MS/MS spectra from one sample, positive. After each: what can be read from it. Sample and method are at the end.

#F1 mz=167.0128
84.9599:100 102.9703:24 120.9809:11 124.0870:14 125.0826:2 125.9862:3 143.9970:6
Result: Reads as inorganic or metal-containing ion. Confidence 0.80. RT 8.5 min.

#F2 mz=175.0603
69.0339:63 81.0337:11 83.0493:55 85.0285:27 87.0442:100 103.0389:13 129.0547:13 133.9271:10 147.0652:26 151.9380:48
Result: C7H11O5+; most likely C7H10O5 as [M+H]+. No structure assigned. Confidence 0.71. RT 8.6 min.
Peaks:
69.0339 C4H5O+
81.0337 C5H5O+ loss of C2H6O4
83.0493 C5H7O+ loss of C2H4O4
85.0285 C4H5O2+ loss of C3H6O3
87.0442 C4H7O2+ loss of C3H4O3
103.0389 C4H7O3+ loss of C3H4O2
129.0547 C6H9O3+ loss of CH2O2
147.0652 C6H11O4+ loss of CO
Ranked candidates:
O=COC1COC2C(O)COC12 as [M+H]+: 0.24
[2-(3,4-dihydroxyoxolan-2-yl)-2-hydroxyethyl] formate, O=COCC(O)C1OCC(O)C1O as [M+H-H2O]+: 0.06
3,5,10,11-tetraoxatricyclo[6.2.1.02,6]undecan-7-ol, OC1C2COC(O2)C2OCOC12 as [M+H]+: 0.06
not listed: 0.64

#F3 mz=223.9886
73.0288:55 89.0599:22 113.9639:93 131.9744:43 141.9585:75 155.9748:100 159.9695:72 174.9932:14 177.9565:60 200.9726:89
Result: Reads as inorganic or metal-containing ion. Confidence 0.80. RT 8.6 min.

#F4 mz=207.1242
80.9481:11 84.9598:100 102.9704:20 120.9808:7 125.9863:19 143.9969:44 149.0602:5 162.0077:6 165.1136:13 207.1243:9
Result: Best ion formula, uncertain: C10H15N4O+. This ion alone may not settle the call. Some main peaks are unassigned, so the spectrum may be mixed. RT 8.6 min.

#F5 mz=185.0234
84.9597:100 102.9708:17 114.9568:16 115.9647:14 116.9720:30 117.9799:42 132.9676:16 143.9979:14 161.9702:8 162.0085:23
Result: Reads as inorganic or metal-containing ion. Confidence 0.80. RT 8.6 min.

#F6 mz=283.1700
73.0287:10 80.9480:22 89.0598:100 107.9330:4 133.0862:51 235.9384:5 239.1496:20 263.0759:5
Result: Low-mass fragments fit 89.0598 C4H9O2+, 73.0287 C3H5O2+. RT 8.6 min.

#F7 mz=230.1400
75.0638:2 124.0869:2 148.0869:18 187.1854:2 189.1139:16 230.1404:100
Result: Best ion formula, uncertain: C12H16N5+. Confidence 0.77. RT 8.6 min.
Peaks:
124.0869 C6H10N3+
148.0869 C8H10N3+ loss of C4H6N2
189.1139 C10H13N4+ loss of C2H3N
230.1404 C12H16N5+ (precursor)

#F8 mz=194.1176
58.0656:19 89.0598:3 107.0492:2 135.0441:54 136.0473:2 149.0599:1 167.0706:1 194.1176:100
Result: Tentatively (4-carboxyphenyl)methyl-trimethylazanium, C[N+](C)(C)Cc1ccc(C(=O)O)cc1 (C11H16NO2, [M]+). Confidence 0.58. RT 8.7 min.
Peaks:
58.0656 C3H8N+
107.0492 C7H7O+ loss of C4H9NO
135.0441 C8H7O2+ loss of C3H9N
194.1176 C11H16NO2+ (precursor)
Ranked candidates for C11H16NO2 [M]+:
(4-carboxyphenyl)methyl-trimethylazanium, C[N+](C)(C)Cc1ccc(C(=O)O)cc1: 0.58
(3-carboxyphenyl)methyl-trimethylazanium, C[N+](C)(C)Cc1cccc(C(=O)O)c1: 0.06
not listed: 0.36

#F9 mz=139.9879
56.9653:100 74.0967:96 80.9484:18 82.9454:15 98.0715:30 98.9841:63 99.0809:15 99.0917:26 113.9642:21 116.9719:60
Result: Reads as inorganic or metal-containing ion. Confidence 0.80. RT 8.7 min.

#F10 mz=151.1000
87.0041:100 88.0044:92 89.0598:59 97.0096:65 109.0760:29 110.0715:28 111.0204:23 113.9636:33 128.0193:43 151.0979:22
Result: No annotation. RT 8.7 min.

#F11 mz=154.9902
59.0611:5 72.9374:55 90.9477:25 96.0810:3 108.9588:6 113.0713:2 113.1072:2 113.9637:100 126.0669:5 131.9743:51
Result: Reads as inorganic or metal-containing ion. Confidence 0.80. RT 8.7 min.

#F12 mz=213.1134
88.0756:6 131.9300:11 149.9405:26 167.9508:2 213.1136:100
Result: Reads as inorganic or metal-containing ion. Confidence 0.80. RT 8.7 min.

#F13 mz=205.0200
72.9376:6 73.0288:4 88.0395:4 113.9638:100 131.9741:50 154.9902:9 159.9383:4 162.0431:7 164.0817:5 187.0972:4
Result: Reads as inorganic or metal-containing ion. Confidence 0.80. RT 8.7 min.

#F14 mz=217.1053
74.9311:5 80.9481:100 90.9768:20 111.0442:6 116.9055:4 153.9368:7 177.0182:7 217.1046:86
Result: Reads as inorganic or metal-containing ion. Confidence 0.80. RT 8.7 min.

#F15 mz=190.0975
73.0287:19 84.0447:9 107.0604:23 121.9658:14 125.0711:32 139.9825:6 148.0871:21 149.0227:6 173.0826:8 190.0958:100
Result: Mass differences fit C2H2O to 148.0871. Low-mass fragments fit 107.0604 C6H7N2+, 84.0447 C4H6NO+. Ranked ion formulas (unconfirmed): C10H12N3O+ (score 0.16, explains 45%). RT 8.7 min.

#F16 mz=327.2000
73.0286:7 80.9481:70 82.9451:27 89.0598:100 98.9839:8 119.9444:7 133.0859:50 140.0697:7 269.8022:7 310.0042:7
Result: Likely heptaethylene glycol, OCCOCCOCCOCCOCCOCCOCCO (C14H30O8, [M+H]+). Likely class: Organooxygen compounds. A better scan would help confirm this. Confidence 0.90. RT 8.8 min.
Peaks:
73.0286 C3H5O2+
89.0598 C4H9O2+ (*CCOCCO)
133.0859 C6H13O3+ (*CCOCCOCCO)
Ranked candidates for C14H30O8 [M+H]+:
heptaethylene glycol, OCCOCCOCCOCCOCCOCCOCCO: 0.90
not listed: 0.10

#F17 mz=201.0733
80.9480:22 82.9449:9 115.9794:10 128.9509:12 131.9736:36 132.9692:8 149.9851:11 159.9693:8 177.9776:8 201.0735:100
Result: Reads as inorganic or metal-containing ion. Confidence 0.80. RT 8.8 min.

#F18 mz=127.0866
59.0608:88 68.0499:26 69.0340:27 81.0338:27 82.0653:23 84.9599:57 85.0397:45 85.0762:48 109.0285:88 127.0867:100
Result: C6H11N2O+; most likely C6H10N2O as [M+H]+. No structure assigned. Confidence 0.80. RT 8.8 min.
Peaks:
59.0608 C2H7N2+ loss of C4H4O
68.0499 C4H6N+ loss of C2H5NO
69.0340 C4H5O+ loss of C2H6N2
81.0338 C5H5O+ loss of CH6N2
82.0653 C5H8N+ loss of CH3NO
85.0397 C3H5N2O+ loss of C3H6
85.0762 C4H9N2+ loss of C2H2O
127.0867 C6H11N2O+ (precursor)
Ranked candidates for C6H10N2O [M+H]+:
2,4-dimethyl-4,5-dihydro-1H-pyrimidin-6-one, CC1=NC(C)CC(=O)N1: 0.24
2,5-dimethyl-4,5-dihydro-1H-pyrimidin-6-one, CC1=NCC(C)C(=O)N1: 0.12
2-methyl-1,4,5,6-tetrahydro-1,3-diazepin-7-one, CC1=NCCCC(=O)N1: 0.04
not listed: 0.60

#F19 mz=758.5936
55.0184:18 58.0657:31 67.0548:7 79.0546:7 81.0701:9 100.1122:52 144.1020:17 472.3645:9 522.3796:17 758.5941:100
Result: Best ion formula, uncertain: C46H80NO7+. Confidence 0.54. RT 8.8 min.
Peaks:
55.0184 C3H3O+
58.0657 C3H8N+
67.0548 C5H7+
79.0546 C6H7+
81.0701 C6H9+
100.1122 C6H14N+
144.1020 C7H14NO2+
472.3645 C26H50NO6+
522.3796 C30H52NO6+
758.5941 C46H80NO7+ (precursor)

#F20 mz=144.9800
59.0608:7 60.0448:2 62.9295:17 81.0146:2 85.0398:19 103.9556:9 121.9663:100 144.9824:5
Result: Not annotated. RT 8.8 min.

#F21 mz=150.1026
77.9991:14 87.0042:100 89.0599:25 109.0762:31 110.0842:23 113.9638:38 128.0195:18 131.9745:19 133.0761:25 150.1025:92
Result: Best ion formula, uncertain: C8H12N3+. This spectrum alone may not be enough to confirm it. RT 8.8 min.

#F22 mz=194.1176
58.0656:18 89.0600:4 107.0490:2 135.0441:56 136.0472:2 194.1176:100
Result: Tentatively (4-carboxyphenyl)methyl-trimethylazanium, C[N+](C)(C)Cc1ccc(C(=O)O)cc1 (C11H16NO2, [M]+). Confidence 0.58. RT 8.8 min.
Peaks:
58.0656 C3H8N+
107.0490 C7H7O+ loss of C4H9NO
135.0441 C8H7O2+ loss of C3H9N
194.1176 C11H16NO2+ (precursor)
Ranked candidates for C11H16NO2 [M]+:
(4-carboxyphenyl)methyl-trimethylazanium, C[N+](C)(C)Cc1ccc(C(=O)O)cc1: 0.58
(3-carboxyphenyl)methyl-trimethylazanium, C[N+](C)(C)Cc1cccc(C(=O)O)c1: 0.06
not listed: 0.36

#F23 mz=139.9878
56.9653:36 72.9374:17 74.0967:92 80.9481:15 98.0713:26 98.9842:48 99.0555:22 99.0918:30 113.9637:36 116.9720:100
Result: Reads as inorganic or metal-containing ion. Confidence 0.80. RT 8.8 min.

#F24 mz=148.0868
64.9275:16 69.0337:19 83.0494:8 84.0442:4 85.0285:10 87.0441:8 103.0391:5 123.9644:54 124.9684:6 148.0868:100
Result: Best ion formula, uncertain: C8H10N3+. A better scan would help confirm this. RT 8.9 min.

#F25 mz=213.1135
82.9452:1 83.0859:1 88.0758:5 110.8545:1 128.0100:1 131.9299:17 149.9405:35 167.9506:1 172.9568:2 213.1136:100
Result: Reads as inorganic or metal-containing ion. Confidence 0.80. RT 8.9 min.

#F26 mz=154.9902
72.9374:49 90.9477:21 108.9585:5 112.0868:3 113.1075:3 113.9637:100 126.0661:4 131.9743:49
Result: Reads as inorganic or metal-containing ion. Confidence 0.80. RT 8.9 min.

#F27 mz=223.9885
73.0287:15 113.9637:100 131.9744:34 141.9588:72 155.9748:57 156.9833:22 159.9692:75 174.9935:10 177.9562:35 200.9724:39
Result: Reads as inorganic or metal-containing ion. Confidence 0.80. RT 8.9 min.

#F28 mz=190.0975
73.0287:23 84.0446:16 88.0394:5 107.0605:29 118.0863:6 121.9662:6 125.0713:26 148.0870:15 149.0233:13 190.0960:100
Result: Mass differences fit C2H2O to 148.0870. Low-mass fragments fit 107.0605 C6H7N2+, 84.0446 C4H6NO+. RT 8.9 min.

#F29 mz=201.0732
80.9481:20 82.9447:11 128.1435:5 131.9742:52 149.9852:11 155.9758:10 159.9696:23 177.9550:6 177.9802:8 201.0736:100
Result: Reads as inorganic or metal-containing ion. Confidence 0.80. RT 8.9 min.

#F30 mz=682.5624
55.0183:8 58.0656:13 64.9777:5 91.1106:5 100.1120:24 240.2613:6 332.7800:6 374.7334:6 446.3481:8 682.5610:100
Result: Low-mass fragments fit 100.1120 C6H14N+, 58.0656 C3H8N+, 55.0183 C3H3O+. Ranked ion formulas (unconfirmed): C40H76NO7+ (score 0.34, explains 55%). RT 9.0 min.

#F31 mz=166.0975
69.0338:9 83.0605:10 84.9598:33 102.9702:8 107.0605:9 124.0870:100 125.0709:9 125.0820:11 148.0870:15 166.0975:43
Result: C8H12N3O+; most likely C8H11N3O as [M+H]+. No structure assigned. Confidence 0.86. RT 9.0 min.
Peaks:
69.0338 C4H5O+ loss of C4H7N3
83.0605 C4H7N2+ loss of C4H5NO
107.0605 C6H7N2+ loss of C2H5NO
124.0870 C6H10N3+ loss of C2H2O
125.0709 C6H9N2O+ loss of C2H3N
148.0870 C8H10N3+ loss of H2O
166.0975 C8H12N3O+ (precursor)
Ranked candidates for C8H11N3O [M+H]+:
N-(2,4-diaminophenyl)acetamide, CC(=O)Nc1ccc(N)cc1N: 0.08
CC(=O)Nc1cnc(C)nc1C (in silico): 0.05
N-(2,5-dimethylpyrimidin-4-yl)acetamide, CC(=O)Nc1nc(C)ncc1C (in silico): 0.03
not listed: 0.84

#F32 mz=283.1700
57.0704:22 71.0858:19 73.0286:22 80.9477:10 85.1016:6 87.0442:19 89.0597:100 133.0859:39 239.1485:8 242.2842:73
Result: Low-mass fragments fit 89.0597 C4H9O2+, 87.0442 C4H7O2+, 85.1016 C6H13+, 73.0286 C3H5O2+, 71.0858 C5H11+, 57.0704 C4H9+. RT 9.0 min.

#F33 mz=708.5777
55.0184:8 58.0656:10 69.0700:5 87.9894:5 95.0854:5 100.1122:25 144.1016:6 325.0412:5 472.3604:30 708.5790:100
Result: Low-mass fragments fit 100.1122 C6H14N+, 95.0854 C7H11+, 69.0700 C5H9+, 58.0656 C3H8N+, 55.0184 C3H3O+. RT 9.0 min.

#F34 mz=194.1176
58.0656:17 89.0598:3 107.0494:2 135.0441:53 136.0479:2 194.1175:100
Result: Tentatively (4-carboxyphenyl)methyl-trimethylazanium, C[N+](C)(C)Cc1ccc(C(=O)O)cc1 (C11H16NO2, [M]+). Confidence 0.58. RT 9.0 min.
Peaks:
58.0656 C3H8N+
135.0441 C8H7O2+ loss of C3H9N
194.1175 C11H16NO2+ (precursor)
Ranked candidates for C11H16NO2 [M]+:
(4-carboxyphenyl)methyl-trimethylazanium, C[N+](C)(C)Cc1ccc(C(=O)O)cc1: 0.58
(3-carboxyphenyl)methyl-trimethylazanium, C[N+](C)(C)Cc1cccc(C(=O)O)c1: 0.06
not listed: 0.36

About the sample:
MS platform: Q Exactive
Sample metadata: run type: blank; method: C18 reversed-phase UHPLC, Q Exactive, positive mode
Study: EMP 500 Metabolomics
Keywords: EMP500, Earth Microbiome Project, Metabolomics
